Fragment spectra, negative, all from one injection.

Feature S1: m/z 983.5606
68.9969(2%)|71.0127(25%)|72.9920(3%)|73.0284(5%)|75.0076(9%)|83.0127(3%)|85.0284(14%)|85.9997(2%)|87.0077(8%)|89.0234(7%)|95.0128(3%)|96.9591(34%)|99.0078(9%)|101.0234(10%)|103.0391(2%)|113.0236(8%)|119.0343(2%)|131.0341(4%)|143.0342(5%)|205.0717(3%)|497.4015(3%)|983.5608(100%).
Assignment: Tentative composition C51H83O18-. CE 27.5.

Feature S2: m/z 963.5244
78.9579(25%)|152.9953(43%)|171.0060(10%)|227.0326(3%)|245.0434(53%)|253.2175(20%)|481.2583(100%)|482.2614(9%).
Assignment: Tentative composition C44H85O18P2-. CE 27.5.
Fragment ions: 253.2175: C16H29O2-; 245.0434: C6H14O8P-; 171.0060: C3H8O6P-; 152.9953: C3H6O5P-

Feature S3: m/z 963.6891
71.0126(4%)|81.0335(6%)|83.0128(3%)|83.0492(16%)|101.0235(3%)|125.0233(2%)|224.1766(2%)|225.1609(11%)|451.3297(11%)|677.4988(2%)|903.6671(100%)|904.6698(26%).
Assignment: Tentatively O=C1CCCCC(=O)NCCCCCCNC(=O)CCCCC(=O)NCCCCCCNC(=O)CCCCC(=O)NCCCCCCNC(=O)CCCCC(=O)NCCCCCCN1 (C48H88N8O8, [M+CH3COO]-). CE 27.5.
Fragment ions: 903.6671: C48H87N8O8- (C2H4O2 lost); 225.1609: C12H21N2O2-
Possible structures for C48H88N8O8 [M+CH3COO]- (probability): 0.66 O=C1CCCCC(=O)NCCCCCCNC(=O)CCCCC(=O)NCCCCCCNC(=O)CCCCC(=O)NCCCCCCNC(=O)CCCCC(=O)NCCCCCCN1; 0.34 something else

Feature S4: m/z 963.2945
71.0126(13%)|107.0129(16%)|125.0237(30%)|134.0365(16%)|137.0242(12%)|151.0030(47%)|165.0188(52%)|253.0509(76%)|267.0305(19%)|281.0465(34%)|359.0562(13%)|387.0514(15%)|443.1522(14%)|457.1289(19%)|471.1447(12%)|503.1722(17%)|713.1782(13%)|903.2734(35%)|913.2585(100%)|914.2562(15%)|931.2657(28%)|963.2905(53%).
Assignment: Mass differences fit C2H4O2 to 903.2734. CE 27.5.

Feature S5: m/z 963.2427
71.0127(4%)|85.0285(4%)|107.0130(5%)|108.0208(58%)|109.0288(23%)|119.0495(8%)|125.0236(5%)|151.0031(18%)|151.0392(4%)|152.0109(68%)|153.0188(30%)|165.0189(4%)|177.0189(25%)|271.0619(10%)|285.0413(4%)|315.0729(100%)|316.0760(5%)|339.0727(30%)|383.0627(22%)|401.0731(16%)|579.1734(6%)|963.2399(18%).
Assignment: Tentative composition C43H47O25-. CE 27.5.
Fragment ions: 963.2399: C43H47O25- precursor; 579.1734: C27H31O14-; 401.0731: C16H17O12-; 383.0627: C16H15O11-; 339.0727: C15H15O9-; 315.0729: C13H15O9-; 285.0413: C15H9O6-; 271.0619: C15H11O5-; 177.0189: C9H5O4-; 153.0188: C7H5O4-; 152.0109: C7H4O4-•; 125.0236: C6H5O3-; 119.0495: C8H7O-; 109.0288: C6H5O2-

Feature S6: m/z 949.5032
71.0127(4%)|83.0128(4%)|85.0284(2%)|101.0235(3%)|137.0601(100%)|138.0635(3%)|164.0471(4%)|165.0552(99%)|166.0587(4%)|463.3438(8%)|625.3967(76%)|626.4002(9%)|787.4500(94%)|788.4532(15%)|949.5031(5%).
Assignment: Mass differences fit C6H10O5 to 787.4500, C12H20O10 to 625.3967. CE 27.5.

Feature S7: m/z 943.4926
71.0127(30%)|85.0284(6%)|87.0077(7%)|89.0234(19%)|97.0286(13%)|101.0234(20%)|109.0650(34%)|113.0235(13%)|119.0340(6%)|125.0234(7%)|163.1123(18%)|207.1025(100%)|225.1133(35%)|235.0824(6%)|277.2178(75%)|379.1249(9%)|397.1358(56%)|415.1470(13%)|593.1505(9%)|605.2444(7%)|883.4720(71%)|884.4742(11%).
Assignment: Tentative composition C47H75O19-. CE 27.5.
Fragment ions: 883.4720: C45H71O17- (C2H4O2 lost); 605.2444: C27H41O15-; 415.1470: C15H27O13-; 397.1358: C15H25O12-; 379.1249: C15H23O11-; 277.2178: C18H29O2-; 235.0824: C9H15O7-; 225.1133: C12H17O4-; 207.1025: C12H15O3-; 163.1123: C11H15O-; 109.0650: C7H9O-; 97.0286: C5H5O2-

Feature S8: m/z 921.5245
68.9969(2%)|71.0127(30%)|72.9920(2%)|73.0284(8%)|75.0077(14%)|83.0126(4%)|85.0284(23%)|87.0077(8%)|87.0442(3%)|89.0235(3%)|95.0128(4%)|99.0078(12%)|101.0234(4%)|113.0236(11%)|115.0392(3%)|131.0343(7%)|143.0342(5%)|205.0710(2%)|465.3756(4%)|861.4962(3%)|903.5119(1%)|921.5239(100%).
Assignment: Tentative composition C49H77O16-. CE 27.5.

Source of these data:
Source given for the study: Ormosia hosiei
Mass spectrometer: Q Exactive
Data set: Reference metabolome of Ormosia hosiei, several tissues, redundant spectra removed
